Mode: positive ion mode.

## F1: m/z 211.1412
• 70.0648[25.0] C4H8N+
• 72.0440[3.4] C3H6NO+
• 72.0805[4.5] C4H10N+
• 86.0961[24.5] C5H12N+
• 96.0028[5.1]
• 98.0596[18.9] C5H8NO+
• 114.0906[6.8] C6H12NO+ loss of C5H7NO
• 123.0130[8.5]
• 137.0706[3.8] C7H9N2O+ loss of C4H10O
• 138.1263[8.1] C9H16N+ loss of C2H3NO2
• 140.1423[4.5] C9H18N+ loss of C2HNO2
• 151.0075[13.0]
• 154.0732[16.2]
• 179.0026[22.0]
• 183.1477[8.7] C10H19N2O+ loss of CO
• 196.0053[14.6]
• 197.0131[8.0]
• 211.1430[100.0] C11H19N2O2+ precursor
Call: [M+H]+ of C11H18N2O2; a weak lead is Cyclo(proline-leucine), CC(C)CC1NC(=O)C2CCCN2C1=O or something close to it. Likely class: Carboxylic acids and derivatives. (p = 0.58). RT 5.1 min.
Chance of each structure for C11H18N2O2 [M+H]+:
24% Cyclo(proline-leucine), CC(C)CC1NC(=O)C2CCCN2C1=O
76% not listed

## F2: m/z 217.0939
• 70.0649[10.1] C4H8N+
• 72.0444[5.7] C3H6NO+
• 100.0388[68.7] C4H6NO2+
• 103.0536[12.5] C8H7+
• 105.0696[11.9] C8H9+
• 118.0648[77.2] C8H8N+ loss of C4H5NO2
• 119.0675[7.0]
• 120.0798[8.7] C8H10N+ loss of C4H3NO2
• 130.0647[100.0] C9H8N+ loss of C3H5NO2
• 131.0676[11.6]
• 157.0754[63.5] C10H9N2+ loss of C2H4O2
• 158.0598[16.4] C10H8NO+ loss of C2H5NO
• 171.0897[7.4]
• 172.1109[29.2]
• 175.0855[68.2] C10H11N2O+ loss of C2H2O
• 176.0891[9.1]
• 199.0869[5.7] C12H11N2O+ loss of H2O
• 217.0967[14.0] C12H13N2O2+ precursor
Call: C12H13N2O2+; most likely C12H12N2O2 as [M+H]+. No structure assigned. (p = 0.88). RT 4.5 min.
Chance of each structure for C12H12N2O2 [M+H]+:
15% N-Acetyl-beta-oxotryptamine, CC(=O)NCC(=O)c1c[nH]c2ccccc12
85% not listed

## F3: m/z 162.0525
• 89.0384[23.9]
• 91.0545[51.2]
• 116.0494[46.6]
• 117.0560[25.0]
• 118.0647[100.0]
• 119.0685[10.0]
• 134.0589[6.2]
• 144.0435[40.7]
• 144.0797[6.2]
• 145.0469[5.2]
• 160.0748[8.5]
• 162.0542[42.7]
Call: By mass alone: 91.0545 C7H7+. Commonly read as 91.0545 (benzyl or tropylium), though other structures fit. Formula: undetermined. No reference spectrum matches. RT 4.7 min.

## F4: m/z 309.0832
• 120.0430[3.7]
• 180.0803[6.3] C13H10N+
• 205.0757[9.1] C14H9N2+
• 206.0829[30.3]
• 207.0896[13.1] C14H11N2+
• 217.0748[2.9]
• 221.0700[3.0]
• 232.0627[4.5]
• 234.0791[5.8]
• 235.0860[11.7] C15H11N2O+ loss of C2H2O3
• 263.0809[100.0] C16H11N2O2+ loss of CH2O2
• 264.0841[17.2]
• 265.0881[2.7]
• 281.0922[5.9] C16H13N2O3+ loss of CO
• 291.0755[16.9] C17H11N2O3+ loss of H2O
• 292.0793[4.1]
• 293.0903[3.3]
• 309.0861[52.1] C17H13N2O4+ precursor
Call: [M+H]+ of C17H12N2O4, probably Flazin, O=C(O)c1cc2c([nH]c3ccccc32)c(-c2ccc(CO)o2)n1. Likely class: Harmala alkaloids. (p = 0.81). RT 6.4 min.
Chance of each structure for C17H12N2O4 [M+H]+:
81% Flazin, O=C(O)c1cc2c([nH]c3ccccc32)c(-c2ccc(CO)o2)n1
19% not listed

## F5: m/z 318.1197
• 70.0651[1.7] C4H8N+
• 116.0696[1.0]
• 120.0797[1.8] C8H10N+
• 130.0647[1.7] C9H8N+
• 144.0798[3.0] C10H10N+
• 154.0646[2.1] C11H8N+
• 171.0907[20.9] C11H11N2+
• 172.0947[2.5]
• 181.0751[3.7] C12H9N2+
• 182.0830[14.8]
• 183.0861[1.9]
• 232.1000[1.0]
• 272.1180[3.0] C18H14N3+ loss of CH2O2
• 273.1018[1.1] C18H13N2O+ loss of CH3NO
• 273.1256[3.2]
• 274.1321[4.2] C18H16N3+ loss of CO2
• 303.1008[1.6]
• 318.1226[100.0] C19H16N3O2+ precursor
Call: Tentative composition C19H16N3O2+. (p = 0.83). RT 5.8 min.

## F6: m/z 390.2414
• 120.0805[31.0] C8H10N+
• 132.0800[71.7] C9H10N+
• 188.1423[100.0] C13H18N+
• 189.1453[15.1]
• 231.1473[13.5] C14H19N2O+
• 245.1641[11.2] C15H21N2O+
• 257.1270[14.9] C15H17N2O2+
• 273.1581[23.8] C16H21N2O2+
• 277.1538[48.5] C15H21N2O3+
Call: Tentative composition C21H32N3O4+. (p = 0.78). RT 6.5 min.

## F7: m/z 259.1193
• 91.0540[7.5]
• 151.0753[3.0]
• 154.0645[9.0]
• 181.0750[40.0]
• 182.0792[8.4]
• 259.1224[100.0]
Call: Ranked ion formulas (unconfirmed): C13H15N4O2+, score 0.78. The first would be C13H14N4O2 as [M+H]+. If C13H15N4O2+: assigned ions: 181.0750 C12H9N2+, 154.0645 C11H8N+, 151.0753 C9H11O2+, 91.0540 C7H7+. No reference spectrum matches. RT 6.5 min.

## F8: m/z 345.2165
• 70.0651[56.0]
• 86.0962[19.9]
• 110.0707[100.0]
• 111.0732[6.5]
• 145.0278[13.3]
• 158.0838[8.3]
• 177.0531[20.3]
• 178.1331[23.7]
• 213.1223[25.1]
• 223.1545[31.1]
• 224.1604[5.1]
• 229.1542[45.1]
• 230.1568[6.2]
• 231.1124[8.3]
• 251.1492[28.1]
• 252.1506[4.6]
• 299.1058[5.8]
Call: By mass alone: 86.0962 C5H12N+, 70.0651 C4H8N+. Commonly read as 86.0962 (leucine or isoleucine immonium), 70.0651 (proline immonium), though other structures fit. Formula: undetermined. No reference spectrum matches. RT 6.0 min.

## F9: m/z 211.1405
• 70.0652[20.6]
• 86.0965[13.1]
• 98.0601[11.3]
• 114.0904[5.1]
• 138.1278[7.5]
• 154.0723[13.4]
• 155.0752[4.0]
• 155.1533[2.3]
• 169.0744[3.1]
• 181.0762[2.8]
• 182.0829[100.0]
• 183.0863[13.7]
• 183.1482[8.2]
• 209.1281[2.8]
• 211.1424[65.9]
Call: By mass alone: 138.1278 C9H16N+, 86.0965 C5H12N+, 70.0652 C4H8N+. Commonly read as 70.0652 (proline immonium), though other structures fit. Formula: undetermined. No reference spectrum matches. RT 5.5 min.

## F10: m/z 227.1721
• 69.0700[3.4] C5H9+
• 72.0443[5.8] C3H6NO+
• 86.0962[72.5] C5H12N+
• 87.0998[4.3]
• 98.0967[4.9] C6H12N+
• 111.0050[2.4]
• 113.0341[2.5]
• 114.0415[1.7]
• 114.0912[14.0] C6H12NO+
• 126.0908[1.5]
• 154.1584[18.5] C10H20N+ loss of C2H3NO2
• 155.1615[2.2]
• 182.1534[13.7] C11H20NO+ loss of CH3NO
• 183.1562[1.8]
• 199.1799[17.3] C11H23N2O+ loss of CO
• 200.1836[1.6]
• 227.1747[100.0] C12H23N2O2+ precursor
Call: Composition C12H23N2O2+; not identified further. Likely class: Carboxylic acids and derivatives. (p = 0.92). RT 5.7 min.
Chance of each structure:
26% Leucylleucine, CC(C)CC(N)C(=O)NC(CC(C)C)C(=O)O as [M+H-H2O]+
6% Cyclo(L-leucyl-leucyl), CC(C)CC1NC(=O)C(CC(C)C)NC1=O as [M+H]+
6% Cyclo-(Leu-Ile), CCC(C)C1N=C(O)C(CC(C)C)N=C1O as [M+H]+
62% not listed

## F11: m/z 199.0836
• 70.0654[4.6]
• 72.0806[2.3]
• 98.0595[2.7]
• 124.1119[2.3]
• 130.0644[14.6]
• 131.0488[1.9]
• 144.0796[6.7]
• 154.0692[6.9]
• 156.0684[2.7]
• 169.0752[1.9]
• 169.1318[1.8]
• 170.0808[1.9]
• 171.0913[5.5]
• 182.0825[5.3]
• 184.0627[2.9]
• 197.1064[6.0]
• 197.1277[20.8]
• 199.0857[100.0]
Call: Tentative composition C12H11N2O+. RT 4.9 min.

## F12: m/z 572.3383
• 70.0651[87.3] C4H8N+
• 72.0809[13.4] C4H10N+
• 98.0597[21.0] C5H8NO+
• 120.0805[32.1] C8H10N+
• 126.0545[23.9] C6H8NO2+
• 169.1328[37.0] C9H17N2O+
• 195.1120[13.4] C10H15N2O2+
• 197.1281[28.6] C10H17N2O2+
• 217.1334[49.5] C13H17N2O+
• 218.1368[6.8]
• 245.1277[29.5] C14H17N2O2+
• 279.1702[23.0] C15H23N2O3+
• 360.1913[8.2] C19H26N3O4+
• 376.2231[28.2] C20H30N3O4+
• 377.2262[5.9]
• 473.2763[20.4] C25H37N4O5+ loss of C5H9NO
• 474.2777[6.6]
• 572.3433[100.0] C30H46N5O6+ precursor
Call: [M+H]+ of C30H45N5O6; a weak lead is CC(C)CC(NC(=O)C(Cc1ccccc1)NC(=O)C1CCCN1C(=O)C1CCCN1C(=O)C(N)C(C)C)C(=O)O or something close to it. Likely class: Polypeptides. (p = 0.62). RT 6.2 min.
Chance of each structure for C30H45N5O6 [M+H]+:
62% CC(C)CC(NC(=O)C(Cc1ccccc1)NC(=O)C1CCCN1C(=O)C1CCCN1C(=O)C(N)C(C)C)C(=O)O
38% not listed

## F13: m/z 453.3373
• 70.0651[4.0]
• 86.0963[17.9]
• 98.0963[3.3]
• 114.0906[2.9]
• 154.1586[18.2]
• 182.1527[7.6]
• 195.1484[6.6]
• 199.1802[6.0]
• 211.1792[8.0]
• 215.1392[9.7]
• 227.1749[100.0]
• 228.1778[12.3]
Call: Possibly a dimer of the ion at 227.1749. By mass alone: 154.1586 C10H20N+, 86.0963 C5H12N+. Commonly read as 86.0963 (leucine or isoleucine immonium), though other structures fit. Formula: undetermined. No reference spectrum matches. RT 5.7 min.

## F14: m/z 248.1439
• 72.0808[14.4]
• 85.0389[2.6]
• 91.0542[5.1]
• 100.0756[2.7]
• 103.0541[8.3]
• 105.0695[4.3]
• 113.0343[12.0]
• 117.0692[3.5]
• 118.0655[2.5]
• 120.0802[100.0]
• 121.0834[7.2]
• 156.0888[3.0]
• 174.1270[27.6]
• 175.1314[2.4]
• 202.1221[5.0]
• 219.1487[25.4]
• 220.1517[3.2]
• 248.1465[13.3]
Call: Ranked ion formulas (unconfirmed): C18H18N+, score 0.62. If C18H18N+: fragment formulas: 120.0802 C8H10N+, 105.0695 C8H9+, 103.0541 C8H7+, 91.0542 C7H7+, 72.0808 C4H10N+. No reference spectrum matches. RT 5.3 min.

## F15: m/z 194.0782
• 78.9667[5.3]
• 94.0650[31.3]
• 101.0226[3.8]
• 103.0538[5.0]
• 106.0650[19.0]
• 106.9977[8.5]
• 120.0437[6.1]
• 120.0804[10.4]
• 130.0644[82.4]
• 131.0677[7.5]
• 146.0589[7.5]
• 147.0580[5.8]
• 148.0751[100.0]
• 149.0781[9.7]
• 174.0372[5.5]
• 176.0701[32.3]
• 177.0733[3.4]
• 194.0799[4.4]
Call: By mass alone: 94.0650 C6H8N+. Formula: undetermined. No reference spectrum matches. RT 4.8 min.

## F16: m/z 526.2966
• 70.0655[28.8] C4H8N+
• 86.0964[10.0] C5H12N+
• 130.0647[8.3] C9H8N+
• 144.0802[22.0] C10H10N+
• 158.0836[34.5]
• 171.0912[84.8] C11H11N2+
• 172.0944[9.8]
• 181.0965[29.7] C9H13N2O2+
• 199.0864[10.4] C12H11N2O+
• 215.1385[47.4] C10H19N2O3+
• 227.1537[72.4] C15H19N2+
• 228.1575[10.8]
• 267.1491[8.3] C17H19N2O+
• 268.1449[15.3] C16H18N3O+
• 284.1749[10.7] C17H22N3O+
• 312.1704[22.6] C18H22N3O2+
• 395.2281[19.0] C19H31N4O5+
• 526.3015[100.0] C28H40N5O5+ precursor
Call: Tentative composition C28H40N5O5+. (p = 0.66). RT 6.5 min.
Chance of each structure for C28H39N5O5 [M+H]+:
11% CC(C)CC1NC(C(=O)NCC(=O)N2CCCC2C(=O)NC(C(=O)O)C(C)C)Cc2c[nH]c3cccc1c23 (in silico)
89% not listed

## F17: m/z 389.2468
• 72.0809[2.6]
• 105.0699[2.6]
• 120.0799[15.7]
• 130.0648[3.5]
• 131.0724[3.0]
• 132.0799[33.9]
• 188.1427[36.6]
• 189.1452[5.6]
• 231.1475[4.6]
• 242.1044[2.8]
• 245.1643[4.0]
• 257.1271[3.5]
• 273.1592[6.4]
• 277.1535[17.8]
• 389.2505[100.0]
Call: By mass alone: 130.0648 C9H8N+, 105.0699 C8H9+, 72.0809 C4H10N+. Formula: undetermined. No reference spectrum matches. RT 6.5 min.

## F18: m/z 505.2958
• 70.0652[22.8] C4H8N+
• 86.0964[6.5] C5H12N+
• 136.0751[22.6] C8H10NO+
• 137.0771[2.1]
• 183.1490[2.1]
• 229.1539[100.0] C11H21N2O3+
• 230.1572[11.0]
• 249.1593[4.2] C14H21N2O2+
• 265.0688[7.9]
• 277.1534[2.7]
• 505.3000[2.7] C26H41N4O6+ precursor
Call: [M+H]+ of C26H40N4O6; a weak lead is CCC(C)C(NC(=O)C1CCCN1C(=O)C(NC(=O)C(N)Cc1ccc(O)cc1)C(C)CC)C(=O)O or something close to it. (p = 0.53). RT 5.3 min.

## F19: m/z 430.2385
• 79.0537[2.2]
• 81.0697[16.1] C6H9+
• 84.0803[12.7] C5H10N+ tetrahydropyridinium (piperidine type)
• 95.0854[3.4]
• 99.0437[20.7] C5H7O2+
• 102.0913[23.1] C5H12NO+
• 115.0384[40.6] C5H7O3+
• 123.1165[33.9] C9H15+
• 124.1201[2.8]
• 159.0646[63.3] C7H11O4+
• 160.0672[3.6]
• 176.0912[4.1] C7H14NO4+
• 216.1224[100.0] C10H18NO4+
• 217.1255[12.1]
• 242.1376[4.6] C12H20NO4+
• 430.2430[95.2] C21H36NO8+ precursor
Call: [M+H]+ of C21H35NO8, probably COC(=O)CCC(=O)OCCN1C(C)(C)CC(OC(=O)CCC(=O)OC)CC1(C)C. Likely class: Carboxylic acids and derivatives. (p = 0.78). RT 5.2 min.
Chance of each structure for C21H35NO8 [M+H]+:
78% COC(=O)CCC(=O)OCCN1C(C)(C)CC(OC(=O)CCC(=O)OC)CC1(C)C
22% not listed

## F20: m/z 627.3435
• 70.0654[29.3] C4H8N+
• 127.0858[10.2] C6H11N2O+
• 155.0815[38.6] C7H11N2O2+
• 183.1485[5.0] C10H19N2O+
• 217.1329[22.6] C13H17N2O+
• 229.1539[82.5] C11H21N2O3+
• 230.1569[12.0]
• 245.1281[11.1] C14H17N2O2+
• 286.1767[34.2] C13H24N3O4+
• 383.2288[27.4] C18H31N4O5+
• 384.2325[7.2]
• 627.3502[100.0] C32H47N6O7+ precursor
Call: [M+H]+ of C32H46N6O7; probably Isoleucine, L-prolyl-phenylalanyl-prolylglycyl-prolyl-, CCC(C)C(NC(=O)C1CCCN1C(=O)CNC(=O)C1CCCN1C(=O)C(Cc1ccccc1)NC(=O)C1CCCN1)C(=O)O or a near isomer. Likely class: Polypeptides. (p = 0.73). RT 5.6 min.
Chance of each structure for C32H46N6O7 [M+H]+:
73% Isoleucine, L-prolyl-phenylalanyl-prolylglycyl-prolyl-, CCC(C)C(NC(=O)C1CCCN1C(=O)CNC(=O)C1CCCN1C(=O)C(Cc1ccccc1)NC(=O)C1CCCN1)C(=O)O
27% not listed

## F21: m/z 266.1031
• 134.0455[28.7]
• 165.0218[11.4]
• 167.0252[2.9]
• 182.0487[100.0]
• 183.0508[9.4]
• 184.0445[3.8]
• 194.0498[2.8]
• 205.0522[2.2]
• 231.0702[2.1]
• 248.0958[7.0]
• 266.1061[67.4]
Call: Formula: undetermined. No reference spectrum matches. RT 4.8 min.

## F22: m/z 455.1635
• 70.0652[2.1]
• 120.0801[5.0] C8H10N+
• 211.1431[8.8]
• 239.0782[100.0]
• 240.0814[12.5]
• 245.1274[33.1]
• 246.1300[4.3]
Call: Tentative composition C24H24N4NaO4+. (p = 0.58). RT 4.5 min.

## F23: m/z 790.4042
• 70.0651[16.2] C4H8N+
• 120.0804[14.9] C8H10N+
• 127.0872[5.1] C6H11N2O+
• 136.0748[14.2] C8H10NO+
• 155.0808[18.7] C7H11N2O2+
• 217.1322[9.4] C13H17N2O+
• 229.1546[73.6] C11H21N2O3+
• 230.1574[9.3]
• 233.1279[22.9] C13H17N2O2+
• 234.1310[5.1]
• 245.1299[9.4] C14H17N2O2+
• 252.1324[5.7]
• 261.1229[24.6] C14H17N2O3+
• 286.1754[28.1]
• 287.1764[6.1]
• 383.2282[42.4]
• 384.2321[11.6]
• 790.4116[100.0] C41H56N7O9+ precursor
Call: [M+H]+ of C41H55N7O9; probably CCC(C)C(NC(=O)C1CCCN1C(=O)CNC(=O)C1CCCN1C(=O)C(Cc1ccccc1)NC(=O)C1CCCN1C(=O)C(N)Cc1ccc(O)cc1)C(=O)O or a near isomer. (p = 0.73). RT 6.4 min.
Chance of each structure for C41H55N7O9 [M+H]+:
73% CCC(C)C(NC(=O)C1CCCN1C(=O)CNC(=O)C1CCCN1C(=O)C(Cc1ccccc1)NC(=O)C1CCCN1C(=O)C(N)Cc1ccc(O)cc1)C(=O)O
27% not listed

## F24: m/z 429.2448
• 86.0964[29.8] C5H12N+
• 130.0641[17.8] C9H8N+
• 132.0809[13.3] C9H10N+
• 144.0800[43.9] C10H10N+
• 157.0745[15.9] C10H9N2+
• 158.0832[93.4]
• 159.0885[19.6]
• 171.0910[74.3] C11H11N2+
• 172.0936[10.2]
• 199.0857[9.8] C12H11N2O+
• 210.1284[11.2] C15H16N+
• 227.1537[85.3] C15H19N2+
• 228.1566[12.0]
• 298.1756[78.8] C14H24N3O4+
• 299.1780[10.3]
• 312.1702[14.3] C18H22N3O2+
• 316.1660[28.5] C17H22N3O3+
• 429.2484[100.0] C23H33N4O4+ precursor
Call: C23H33N4O4+; most likely C23H32N4O4 as [M+H]+. No structure assigned. (p = 0.85). RT 6.4 min.

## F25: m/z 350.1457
• 130.0644[100.0] C9H8N+
• 131.0677[9.6]
• 136.0616[10.9]
• 143.0925[5.3]
• 250.1546[4.7]
• 350.1472[11.1] C20H20N3O3+ precursor
Call: C20H20N3O3+; most likely C20H19N3O3 as [M+H]+. No structure assigned. (p = 0.71). RT 5.0 min.

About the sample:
Sample origin: Burkholderia
MS platform: impact
Sample metadata: strain: Burkholderia cenocepacia K56-2; time: 48 h; extract: ethyl acetate; medium: LB
Study: Burkholderia trimethoprim LB
